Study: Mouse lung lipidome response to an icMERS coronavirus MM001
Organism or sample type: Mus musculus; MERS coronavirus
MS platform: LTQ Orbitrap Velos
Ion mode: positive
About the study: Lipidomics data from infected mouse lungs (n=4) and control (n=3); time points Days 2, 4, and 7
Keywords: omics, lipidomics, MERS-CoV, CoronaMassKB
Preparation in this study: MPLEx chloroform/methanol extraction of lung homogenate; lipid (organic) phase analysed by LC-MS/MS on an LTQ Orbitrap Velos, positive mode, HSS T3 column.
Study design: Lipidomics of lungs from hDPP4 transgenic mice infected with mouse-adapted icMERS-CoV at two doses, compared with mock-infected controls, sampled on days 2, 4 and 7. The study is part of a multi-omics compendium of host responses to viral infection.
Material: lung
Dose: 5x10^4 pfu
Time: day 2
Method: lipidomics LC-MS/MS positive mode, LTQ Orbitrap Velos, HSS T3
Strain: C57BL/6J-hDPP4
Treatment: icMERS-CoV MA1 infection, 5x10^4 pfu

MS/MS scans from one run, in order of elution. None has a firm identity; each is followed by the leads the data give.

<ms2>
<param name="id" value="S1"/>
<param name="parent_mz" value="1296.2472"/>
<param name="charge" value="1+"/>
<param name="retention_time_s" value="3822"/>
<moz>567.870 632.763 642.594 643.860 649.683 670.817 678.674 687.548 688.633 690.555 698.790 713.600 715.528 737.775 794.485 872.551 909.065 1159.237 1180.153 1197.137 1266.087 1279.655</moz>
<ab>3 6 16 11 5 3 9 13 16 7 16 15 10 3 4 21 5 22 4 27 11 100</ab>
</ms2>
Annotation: Best ion formula, uncertain: C84H163N2O6+. This ion alone may not settle the call. Some main peaks are unassigned, so the spectrum may be mixed.

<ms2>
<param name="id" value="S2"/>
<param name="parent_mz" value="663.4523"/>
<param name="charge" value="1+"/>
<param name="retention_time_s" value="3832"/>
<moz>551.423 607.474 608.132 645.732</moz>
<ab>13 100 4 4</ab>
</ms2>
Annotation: Composition C42H64O4P+; not identified further. A better scan would help confirm this.

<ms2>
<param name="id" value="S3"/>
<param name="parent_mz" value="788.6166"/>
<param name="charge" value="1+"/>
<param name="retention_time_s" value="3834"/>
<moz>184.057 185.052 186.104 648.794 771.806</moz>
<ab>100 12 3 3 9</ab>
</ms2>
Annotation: Best ion formula, uncertain: C44H87NO8P+.
